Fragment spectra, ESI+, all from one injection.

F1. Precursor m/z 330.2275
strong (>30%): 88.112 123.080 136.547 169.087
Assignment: The ion is C17H32NO5+. Estimated probability 0.95. The spectrum may be mixed. It comes off at 3.2 min. Collision energy 30.
Peak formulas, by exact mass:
  88.112: C5H14N+
  123.080: C8H11O+

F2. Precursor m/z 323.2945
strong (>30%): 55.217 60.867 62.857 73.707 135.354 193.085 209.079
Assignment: The ion is C21H39O2+. This scan alone may not settle the call. Much of the strong signal is not assigned to this ion. The spectrum may be mixed. It comes off at 3.2 min. Collision energy 30.

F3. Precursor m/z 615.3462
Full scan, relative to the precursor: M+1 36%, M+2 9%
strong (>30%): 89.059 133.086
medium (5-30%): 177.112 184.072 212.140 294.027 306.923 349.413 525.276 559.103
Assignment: Low-mass fragments fit 133.086 C6H13O3+, 89.059 C4H9O2+. Often a marker: 133.086 (polyethylene glycol unit), 89.059 (polyethylene glycol unit); isomers are possible. It comes off at 3.1 min. Collision energy 30.

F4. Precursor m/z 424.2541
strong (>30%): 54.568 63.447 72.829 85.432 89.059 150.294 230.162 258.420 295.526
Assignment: Best ion formula, uncertain: C19H38NO9+. Another ion of the same compound would help confirm this. Much of the strong signal is not assigned to this ion. The spectrum may be mixed. It comes off at 3.2 min. Collision energy 30.

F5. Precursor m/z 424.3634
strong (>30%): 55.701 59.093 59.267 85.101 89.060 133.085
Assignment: Likely Laureth-5, CCCCCCCCCCCCOCCOCCOCCOCCOCCO or a close isomer (C22H46O6, [M+NH4]+). Class: Organooxygen compounds. Estimated probability 0.72. The spectrum may be mixed. It comes off at 3.1 min. Collision energy 30.
Possible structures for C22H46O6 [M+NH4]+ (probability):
  Laureth-5, CCCCCCCCCCCCOCCOCCOCCOCCOCCO 38%
  none of these 62%
Peak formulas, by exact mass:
  85.101: C6H13+

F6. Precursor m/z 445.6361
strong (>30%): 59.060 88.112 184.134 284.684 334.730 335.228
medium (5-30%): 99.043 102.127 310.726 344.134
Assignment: Low-mass fragments fit 102.127 C6H16N+, 88.112 C5H14N+, 59.060 C2H7N2+. The spectrum may be mixed. It comes off at 3.1 min. Collision energy 30.

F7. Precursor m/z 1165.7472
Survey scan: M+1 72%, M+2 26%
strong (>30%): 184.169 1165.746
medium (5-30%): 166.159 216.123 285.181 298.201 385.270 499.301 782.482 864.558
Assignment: Low-mass fragments fit 166.159 C11H20N+. It comes off at 3.1 min. Collision energy 30.

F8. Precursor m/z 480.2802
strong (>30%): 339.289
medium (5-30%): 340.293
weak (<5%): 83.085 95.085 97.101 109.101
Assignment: Best ion formula, uncertain: C22H42NO10+. This spectrum alone may not be enough to confirm it. Estimated probability 0.56. The spectrum may be mixed. It comes off at 3.1 min. Collision energy 30.
Peak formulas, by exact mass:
  95.085: C7H11+
  339.289: C21H39O3+

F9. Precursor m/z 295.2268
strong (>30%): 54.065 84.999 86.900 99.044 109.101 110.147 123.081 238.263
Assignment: Best ion formula, uncertain: C18H31O3+. The spectrum may be mixed. It comes off at 3.1 min. Collision energy 30.

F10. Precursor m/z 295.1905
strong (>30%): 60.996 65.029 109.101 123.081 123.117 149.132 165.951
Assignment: Best ion formula, uncertain: C17H27O4+. Estimated probability 0.80. The spectrum may be mixed. It comes off at 3.1 min. Collision energy 30.
Peak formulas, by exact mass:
  109.101: C8H13+
  123.081: C8H11O+
  123.117: C9H15+
  149.132: C11H17+

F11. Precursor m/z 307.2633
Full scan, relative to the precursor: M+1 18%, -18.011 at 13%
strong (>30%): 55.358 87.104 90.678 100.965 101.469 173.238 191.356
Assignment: The ion is C20H35O2+. This scan alone may not settle the call. Much of the strong signal is not assigned to this ion. It comes off at 3.2 min. Collision energy 30.

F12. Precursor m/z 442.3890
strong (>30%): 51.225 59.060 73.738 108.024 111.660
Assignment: The ion is C26H52NO4+. This scan alone may not settle the call. Much of the strong signal is not assigned to this ion. The spectrum may be mixed. It comes off at 3.2 min. Collision energy 30.

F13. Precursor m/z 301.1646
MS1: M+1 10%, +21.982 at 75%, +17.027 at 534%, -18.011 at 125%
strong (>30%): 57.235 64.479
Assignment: The ion is C15H25O6+. Another ion of the same compound would help confirm this. Much of the strong signal is not assigned to this ion. It comes off at 3.2 min. Collision energy 30.

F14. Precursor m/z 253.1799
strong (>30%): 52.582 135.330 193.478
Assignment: The ion is C15H25O3+. This scan alone may not settle the call. Much of the strong signal is not assigned to this ion. The spectrum may be mixed. It comes off at 3.2 min. Collision energy 30.

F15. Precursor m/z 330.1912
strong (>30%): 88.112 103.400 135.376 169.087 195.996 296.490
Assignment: Best ion formula, uncertain: C16H28NO6+. This scan alone may not settle the call. Much of the strong signal is not assigned to this ion. The spectrum may be mixed. It comes off at 3.1 min. Collision energy 30.

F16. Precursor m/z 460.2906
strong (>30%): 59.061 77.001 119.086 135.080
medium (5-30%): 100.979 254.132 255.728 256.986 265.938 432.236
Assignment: Best ion formula, uncertain: C23H42NO8+. This spectrum alone may not be enough to confirm it. Much of the strong signal is not assigned to this ion. The spectrum may be mixed. It comes off at 3.1 min. Collision energy 30.

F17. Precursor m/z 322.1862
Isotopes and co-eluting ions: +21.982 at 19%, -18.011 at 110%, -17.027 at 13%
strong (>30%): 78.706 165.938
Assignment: Best ion formula, uncertain: C14H28NO7+. This scan alone may not settle the call. Much of the strong signal is not assigned to this ion. It comes off at 3.1 min. Collision energy 30.

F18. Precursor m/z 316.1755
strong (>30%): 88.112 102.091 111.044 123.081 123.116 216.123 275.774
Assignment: Best ion formula, uncertain: C15H26NO6+. Estimated probability 0.81. The spectrum may be mixed. It comes off at 3.2 min. Collision energy 30.
Peak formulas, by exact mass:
  88.112: C5H14N+
  102.091: C5H12NO+
  111.044: C6H7O2+
  123.116: C9H15+
  216.123: C10H18NO4+

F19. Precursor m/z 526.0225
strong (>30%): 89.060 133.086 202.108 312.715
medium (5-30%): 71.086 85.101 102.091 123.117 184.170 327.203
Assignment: Low-mass fragments fit 133.086 C6H13O3+, 123.117 C9H15+, 102.091 C5H12NO+, 89.060 C4H9O2+, 85.101 C6H13+, 71.086 C5H11+. Often a marker: 133.086 (polyethylene glycol unit), 89.060 (polyethylene glycol unit); isomers are possible. The spectrum may be mixed. It comes off at 3.2 min. Collision energy 30.

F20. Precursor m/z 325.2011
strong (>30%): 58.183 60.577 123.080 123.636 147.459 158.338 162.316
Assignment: The ion is C18H29O5+. This scan alone may not settle the call. Much of the strong signal is not assigned to this ion. The spectrum may be mixed. It comes off at 3.1 min. Collision energy 30.

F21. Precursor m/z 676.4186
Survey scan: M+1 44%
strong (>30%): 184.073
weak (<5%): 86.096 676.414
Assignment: Likely the lipid PC 26:3;O2 (C34H62NO10P, [M+H]+). Estimated probability 0.87. It comes off at 3.1 min. Collision energy 30.
Peak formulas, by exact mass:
  184.073: C5H15NO4P+
  676.414: C34H63NO10P+ precursor

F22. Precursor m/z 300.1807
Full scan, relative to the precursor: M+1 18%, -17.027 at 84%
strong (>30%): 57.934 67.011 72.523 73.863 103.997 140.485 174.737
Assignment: Best ion formula, uncertain: C15H26NO5+. This scan alone may not settle the call. Much of the strong signal is not assigned to this ion. It comes off at 3.2 min. Collision energy 30.

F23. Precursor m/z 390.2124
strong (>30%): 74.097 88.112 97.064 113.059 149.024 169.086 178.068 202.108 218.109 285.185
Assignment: Best ion formula, uncertain: C18H32NO8+. This spectrum alone may not be enough to confirm it. Estimated probability 0.60. The spectrum may be mixed. It comes off at 3.2 min. Collision energy 30.
Peak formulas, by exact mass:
  97.064: C6H9O+
  113.059: C6H9O2+
  149.024: C8H5O3+
  169.086: C9H13O3+

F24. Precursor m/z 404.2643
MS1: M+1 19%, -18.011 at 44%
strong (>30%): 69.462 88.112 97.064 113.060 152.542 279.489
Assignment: Best ion formula, uncertain: C20H38NO7+. Estimated probability 0.89. It comes off at 3.2 min. Collision energy 30.
Peak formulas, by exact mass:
  88.112: C5H14N+
  97.064: C6H9O+
  113.060: C6H9O2+

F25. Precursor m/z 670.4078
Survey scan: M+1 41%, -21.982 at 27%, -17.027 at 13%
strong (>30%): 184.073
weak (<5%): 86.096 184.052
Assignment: Best ion formula, uncertain: C35H61NO9P+. Class: Glycerophospholipids. Estimated probability 0.84. It comes off at 3.1 min. Collision energy 30.
Peak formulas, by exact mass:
  184.073: C5H15NO4P+

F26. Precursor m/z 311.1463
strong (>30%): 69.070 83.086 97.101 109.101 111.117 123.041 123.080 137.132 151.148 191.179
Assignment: Best ion formula, uncertain: C14H24NaO6+. Another ion of the same compound would help confirm this. Estimated probability 0.68. The spectrum may be mixed. It comes off at 3.1 min. Collision energy 30.
Peak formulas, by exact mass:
  69.070: C5H9+
  83.086: C6H11+
  97.101: C7H13+
  109.101: C8H13+
  111.117: C8H15+
  123.041: C5H8NaO2+
  123.080: C8H11O+
  137.132: C10H17+
  151.148: C11H19+

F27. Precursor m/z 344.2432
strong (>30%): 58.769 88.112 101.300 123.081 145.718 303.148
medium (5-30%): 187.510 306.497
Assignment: Best ion formula, uncertain: C18H34NO5+. Much of the strong signal is not assigned to this ion. The spectrum may be mixed. It comes off at 3.1 min. Collision energy 30.

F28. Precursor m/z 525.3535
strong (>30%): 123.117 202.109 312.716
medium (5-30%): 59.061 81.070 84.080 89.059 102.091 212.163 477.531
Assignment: Low-mass fragments fit 123.117 C9H15+, 102.091 C5H12NO+, 89.059 C4H9O2+, 84.080 C5H10N+, 81.070 C6H9+, 59.061 C2H7N2+. Often a marker: 89.059 (polyethylene glycol unit), 84.080 (lysine or pipecolate immonium); isomers are possible. The spectrum may be mixed. It comes off at 3.2 min. Collision energy 30.

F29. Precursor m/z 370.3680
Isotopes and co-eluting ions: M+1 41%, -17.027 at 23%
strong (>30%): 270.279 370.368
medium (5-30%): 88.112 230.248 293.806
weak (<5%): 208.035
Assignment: Best ion formula, uncertain: C23H48NO2+. Estimated probability 0.83. It comes off at 3.1 min. Collision energy 30.
Possible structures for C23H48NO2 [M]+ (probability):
  CC1(C)CC(O)CC(C)(C)[N+]1(C)CCCCCCCCCCCCCO 13%
  none of these 87%
Peak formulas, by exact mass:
  88.112: C5H14N+
  230.248: C14H32NO+
  270.279: C17H36NO+
  370.368: C23H48NO2+ precursor

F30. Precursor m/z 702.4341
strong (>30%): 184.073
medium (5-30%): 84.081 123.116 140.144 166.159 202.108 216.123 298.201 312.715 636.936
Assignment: Best ion formula, uncertain: C36H65NO10P+. Estimated probability 0.55. The spectrum may be mixed. It comes off at 3.1 min. Collision energy 30.
Peak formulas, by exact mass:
  84.081: C5H10N+
  123.116: C9H15+
  140.144: C9H18N+
  166.159: C11H20N+
  184.073: C5H15NO4P+
  202.108: C9H16NO4+
  216.123: C10H18NO4+
  298.201: C16H28NO4+

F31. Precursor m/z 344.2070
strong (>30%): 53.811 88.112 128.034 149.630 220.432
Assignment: Best ion formula, uncertain: C17H30NO6+. This scan alone may not settle the call. Estimated probability 0.87. The spectrum may be mixed. It comes off at 3.2 min. Collision energy 30.
Peak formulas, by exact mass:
  88.112: C5H14N+
  128.034: C5H6NO3+

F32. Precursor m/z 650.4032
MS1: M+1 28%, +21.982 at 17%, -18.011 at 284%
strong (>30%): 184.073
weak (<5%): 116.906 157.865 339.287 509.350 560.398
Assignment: Tentatively the lipid PC 24:2;O2 (C32H61NO10P, [M]+). Estimated probability 0.69. It comes off at 3.2 min. Collision energy 30.
Peak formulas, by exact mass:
  184.073: C5H15NO4P+

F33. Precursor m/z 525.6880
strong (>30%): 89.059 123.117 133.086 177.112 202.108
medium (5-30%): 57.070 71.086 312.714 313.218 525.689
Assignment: Low-mass fragments fit 133.086 C6H13O3+, 123.117 C9H15+, 89.059 C4H9O2+, 71.086 C5H11+, 57.070 C4H9+. Often a marker: 133.086 (polyethylene glycol unit), 89.059 (polyethylene glycol unit); isomers are possible. The spectrum may be mixed. It comes off at 3.1 min. Collision energy 30.

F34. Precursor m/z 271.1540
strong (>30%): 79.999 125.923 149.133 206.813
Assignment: Best ion formula, uncertain: C14H23O5+. Another ion of the same compound would help confirm this. The spectrum may be mixed. It comes off at 3.2 min. Collision energy 30.

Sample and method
Species: Caenorhabditis elegans
MS platform: Thermo Orbitrap ID-X Tribrid
Run details: medium: NGM plates with OP50, 51 mM NaCl; genotype: osm-8(dr170) mutant; method: positive mode lipidomics, C18; material: whole worms (day 1 adults); time: day 1 adult; chromatography: Reversed phase; Thermo Accucore Vanquish C18+ UHPLC (100 x 2.1mm, 1.5um)
Dataset: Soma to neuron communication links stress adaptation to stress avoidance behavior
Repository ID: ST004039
